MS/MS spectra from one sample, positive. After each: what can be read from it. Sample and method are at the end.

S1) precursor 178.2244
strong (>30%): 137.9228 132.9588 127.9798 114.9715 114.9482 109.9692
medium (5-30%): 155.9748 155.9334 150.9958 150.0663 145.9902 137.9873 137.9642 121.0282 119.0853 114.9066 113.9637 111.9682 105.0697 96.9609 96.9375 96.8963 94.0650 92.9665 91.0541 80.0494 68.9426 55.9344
Unassigned. CE 30.

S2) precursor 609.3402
strong (>30%): 609.3395 [precursor]
weak (<5%): 228.9980 [C8H5O8+] 173.0781 [C6H14NaO4+] 89.0596
Ion formula probably C34H50NaO8+. Estimated probability 0.75. CE 25.

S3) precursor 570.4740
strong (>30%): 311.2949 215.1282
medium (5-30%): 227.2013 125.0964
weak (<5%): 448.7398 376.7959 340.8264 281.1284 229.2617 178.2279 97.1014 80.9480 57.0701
Formula candidates: C33H64NO6+ 0.71. Top candidate: [M+NH4]+ of C33H60O6. Under C33H64NO6+: peaks explained: 311.2949 C20H39O2+, 227.2013 C14H27O2+, 215.1282 C11H19O4+, 125.0964 C8H13O+. CE 40.

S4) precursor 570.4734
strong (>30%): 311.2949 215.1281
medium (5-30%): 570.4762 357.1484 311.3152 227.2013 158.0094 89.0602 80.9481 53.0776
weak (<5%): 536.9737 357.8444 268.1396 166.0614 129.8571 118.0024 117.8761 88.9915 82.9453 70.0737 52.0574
Formula candidates: C33H64NO6+ 0.72. Under C33H64NO6+: peaks explained: 311.2949 C20H39O2+, 227.2013 C14H27O2+, 215.1281 C11H19O4+, 158.0094 C5H4NO5+. CE 30.

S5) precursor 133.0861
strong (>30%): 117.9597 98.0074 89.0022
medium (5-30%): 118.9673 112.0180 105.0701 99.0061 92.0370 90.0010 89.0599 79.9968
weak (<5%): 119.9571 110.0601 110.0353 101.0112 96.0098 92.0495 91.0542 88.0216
The ion is C6H13O3+. A better scan would help confirm this. Some main peaks are unassigned, so the spectrum may be mixed. CE 25.

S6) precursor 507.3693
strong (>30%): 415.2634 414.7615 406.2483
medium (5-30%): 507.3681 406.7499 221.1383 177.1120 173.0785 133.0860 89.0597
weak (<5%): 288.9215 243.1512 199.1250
Small ions: 133.0860 C6H13O3+, 89.0597 C4H9O2+. CE 15.

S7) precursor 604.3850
strong (>30%): 177.1275 [C12H17O+ (piece *Cc1cc(C)c(O)c(C(C)(C)C)c1)]
medium (5-30%): 219.1380 [C14H19O2+ (piece *C(=O)CCc1cc(C)c(O)c(C(C)(C)C)c1)] 163.0755 [C10H11O2+] 161.0961 [C11H13O+] 121.0650 [C8H9O+] 87.0442 [C4H7O2+]
weak (<5%): 80.9478
[M+NH4]+ of C34H50O8, probably Cc1cc(CCC(=O)OCCOCCOCCOC(=O)CCc2cc(C)c(O)c(C(C)(C)C)c2)cc(C(C)(C)C)c1O. Likely class: Benzene and substituted derivatives. Estimated probability 0.71. CE 60.
Chance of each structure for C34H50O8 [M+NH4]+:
  Cc1cc(CCC(=O)OCCOCCOCCOC(=O)CCc2cc(C)c(O)c(C(C)(C)C)c2)cc(C(C)(C)C)c1O 0.71
  Cc1cc(CCC(=O)OCCOCCOCCOC(=O)CCc2cc(C)c(O)c(C(C)(C)C)c2)cc(CC(C)C)c1O 0.03
  other 0.26

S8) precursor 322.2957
strong (>30%): 305.2688 [C17H37O4+ (loss of NH3)] 151.0967 [C6H15O4+]
medium (5-30%): 299.8706 281.8604 89.0599
weak (<5%): 322.2950 [precursor] 254.8810 184.8890 133.0860 80.9480
Tentatively 2-[2-(2-undecoxyethoxy)ethoxy]ethanol, CCCCCCCCCCCOCCOCCOCCO or a related isomer (C17H36O4, [M+NH4]+). Likely class: Organooxygen compounds. Estimated probability 0.52. CE 10.
Chance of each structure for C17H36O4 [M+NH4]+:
  2-[2-(2-undecoxyethoxy)ethoxy]ethanol, CCCCCCCCCCCOCCOCCOCCO 0.41
  other 0.59

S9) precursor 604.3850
strong (>30%): 177.1275 [C12H17O+ (piece *Cc1cc(C)c(O)c(C(C)(C)C)c1)]
medium (5-30%): 263.1644 [C16H23O3+ (piece *CCOC(=O)CCc1cc(C)c(O)c(C(C)(C)C)c1)] 228.9981 [C8H5O8+] 219.1381 [C14H19O2+ (piece *C(=O)CCc1cc(C)c(O)c(C(C)(C)C)c1)] 207.1017 [C12H15O3+] 163.0755 [C10H11O2+] 121.0649 [C8H9O+] 87.0442 [C4H7O2+]
weak (<5%): 230.9936 184.8890 80.9479
[M+NH4]+ of C34H50O8, probably Cc1cc(CCC(=O)OCCOCCOCCOC(=O)CCc2cc(C)c(O)c(C(C)(C)C)c2)cc(C(C)(C)C)c1O. Likely class: Benzene and substituted derivatives. Estimated probability 0.83. CE 40.
Chance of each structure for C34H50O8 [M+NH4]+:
  Cc1cc(CCC(=O)OCCOCCOCCOC(=O)CCc2cc(C)c(O)c(C(C)(C)C)c2)cc(C(C)(C)C)c1O 0.83
  other 0.17

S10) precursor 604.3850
strong (>30%): 263.1642 [C16H23O3+] 207.1016 [C12H15O3+]
medium (5-30%): 604.3838 [precursor] 475.2325 [C26H35O8+]
weak (<5%): 531.2957 [C30H43O8+ (loss of C4H11N)] 177.1278 173.0786
[M+NH4]+ of C34H50O8; best candidate, uncertain: Cc1cc(CCC(=O)OCCOCCOCCOC(=O)CCc2cc(C)c(O)c(C(C)(C)C)c2)cc(C(C)(C)C)c1O. Likely class: Benzene and substituted derivatives. Estimated probability 0.64. CE 15.
Chance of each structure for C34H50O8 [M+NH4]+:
  Cc1cc(CCC(=O)OCCOCCOCCOC(=O)CCc2cc(C)c(O)c(C(C)(C)C)c2)cc(C(C)(C)C)c1O 0.64
  Cc1cc(C(C)(C)C)c(O)c(C)c1CC(=O)OCCOCCOCCOC(=O)Cc1c(C)cc(C(C)(C)C)c(O)c1C 0.03
  other 0.33

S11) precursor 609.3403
strong (>30%): 609.3396 [precursor]
weak (<5%): 228.9980 [C8H5O8+] 173.0782 [C6H14NaO4+]
The ion is C34H50NaO8+. A better scan would help confirm this. Estimated probability 0.92. CE 20.
Chance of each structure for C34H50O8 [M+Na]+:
  Cc1cc(CCC(=O)OCCOCCOCCOC(=O)CCc2cc(C)c(O)c(C(C)(C)C)c2)cc(C(C)(C)C)c1O 0.18
  other 0.82

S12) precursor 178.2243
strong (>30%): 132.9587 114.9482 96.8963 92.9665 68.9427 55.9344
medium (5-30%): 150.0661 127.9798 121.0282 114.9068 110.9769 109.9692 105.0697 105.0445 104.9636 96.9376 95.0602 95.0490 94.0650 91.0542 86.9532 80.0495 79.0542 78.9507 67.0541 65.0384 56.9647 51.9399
Unassigned. CE 50.

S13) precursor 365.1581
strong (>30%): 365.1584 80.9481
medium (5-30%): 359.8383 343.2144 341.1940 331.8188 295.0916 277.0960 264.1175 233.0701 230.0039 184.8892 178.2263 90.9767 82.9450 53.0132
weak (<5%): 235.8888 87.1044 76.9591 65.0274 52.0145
The ion is C14H30KO8+. This ion alone may not settle the call. CE 30.

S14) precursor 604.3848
strong (>30%): 177.1275 [C12H17O+] 161.0961 [C11H13O+] 121.0649 [C8H9O+]
medium (5-30%): 219.1380 [C14H19O2+] 204.1144 189.0912 [C12H13O2+] 163.0754 [C10H11O2+] 133.0648 [C9H9O+] 105.0699 [C8H9+] 87.0442 [C4H7O2+]
weak (<5%): 178.2271 135.0804 117.0698 91.0542 [C7H7+]
[M+NH4]+ of C34H50O8; best candidate, uncertain: Cc1cc(CCC(=O)OCCOCCOCCOC(=O)CCc2cc(C)c(O)c(C(C)(C)C)c2)cc(C(C)(C)C)c1O. Likely class: Benzene and substituted derivatives. Estimated probability 0.69. CE 80.
Chance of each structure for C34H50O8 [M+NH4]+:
  Cc1cc(CCC(=O)OCCOCCOCCOC(=O)CCc2cc(C)c(O)c(C(C)(C)C)c2)cc(C(C)(C)C)c1O 0.69
  Cc1cc(CCC(=O)OCCOCCOCCOC(=O)CCc2cc(C)c(O)c(C(C)(C)C)c2)cc(CC(C)C)c1O 0.03
  other 0.28

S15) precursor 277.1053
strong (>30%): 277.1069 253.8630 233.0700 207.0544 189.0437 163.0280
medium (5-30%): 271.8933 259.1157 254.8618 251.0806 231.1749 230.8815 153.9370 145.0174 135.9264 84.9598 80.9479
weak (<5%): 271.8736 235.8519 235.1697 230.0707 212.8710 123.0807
The ion is C10H22KO6+. This ion alone may not settle the call. Some main peaks are unassigned, so the spectrum may be mixed. CE 25.

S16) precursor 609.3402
strong (>30%): 609.3394 [precursor]
weak (<5%): 230.9932 228.9982 [C8H5O8+] 89.0596
Ion formula probably C34H50NaO8+. Estimated probability 0.64. CE 30.

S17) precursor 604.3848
strong (>30%): 263.1642 [C16H23O3+ (piece *CCOC(=O)CCc1cc(C)c(O)c(C(C)(C)C)c1)] 207.1016 [C12H15O3+] 177.1275 [C12H17O+ (piece *Cc1cc(C)c(O)c(C(C)(C)C)c1)] 87.0442 [C4H7O2+]
medium (5-30%): 228.9981 [C8H5O8+] 219.1380 [C14H19O2+ (piece *C(=O)CCc1cc(C)c(O)c(C(C)(C)C)c1)] 163.0754 [C10H11O2+] 121.0650 [C8H9O+]
weak (<5%): 230.9937 173.0785 133.0859 89.0598
[M+NH4]+ of C34H50O8, probably Cc1cc(CCC(=O)OCCOCCOCCOC(=O)CCc2cc(C)c(O)c(C(C)(C)C)c2)cc(C(C)(C)C)c1O. Likely class: Benzene and substituted derivatives. Estimated probability 0.84. CE 30.
Chance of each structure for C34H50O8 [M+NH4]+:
  Cc1cc(CCC(=O)OCCOCCOCCOC(=O)CCc2cc(C)c(O)c(C(C)(C)C)c2)cc(C(C)(C)C)c1O 0.84
  other 0.16

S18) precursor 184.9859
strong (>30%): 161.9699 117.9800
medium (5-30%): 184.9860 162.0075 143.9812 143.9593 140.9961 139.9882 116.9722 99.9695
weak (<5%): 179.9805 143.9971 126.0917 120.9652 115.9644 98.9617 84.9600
Reads as inorganic or metal-containing ion. Estimated probability 0.80. CE 15.

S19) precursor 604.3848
strong (>30%): 177.1275 [C12H17O+ (piece *Cc1cc(C)c(O)c(C(C)(C)C)c1)]
medium (5-30%): 219.1381 [C14H19O2+ (piece *C(=O)CCc1cc(C)c(O)c(C(C)(C)C)c1)] 163.0755 [C10H11O2+] 121.0650 [C8H9O+] 87.0443 [C4H7O2+]
weak (<5%): 228.9983 207.1018 [C12H15O3+] 184.8892 161.0962 80.9479
[M+NH4]+ of C34H50O8, probably Cc1cc(CCC(=O)OCCOCCOCCOC(=O)CCc2cc(C)c(O)c(C(C)(C)C)c2)cc(C(C)(C)C)c1O. Likely class: Benzene and substituted derivatives. Estimated probability 0.71. CE 50.
Chance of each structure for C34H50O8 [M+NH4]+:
  Cc1cc(CCC(=O)OCCOCCOCCOC(=O)CCc2cc(C)c(O)c(C(C)(C)C)c2)cc(C(C)(C)C)c1O 0.71
  Cc1cc(CCC(=O)OCCOCCOCCOC(=O)CCc2cc(C)c(O)c(C(C)(C)C)c2)cc(CC(C)C)c1O 0.03
  other 0.26

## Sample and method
Study organism: Homo sapiens
Title: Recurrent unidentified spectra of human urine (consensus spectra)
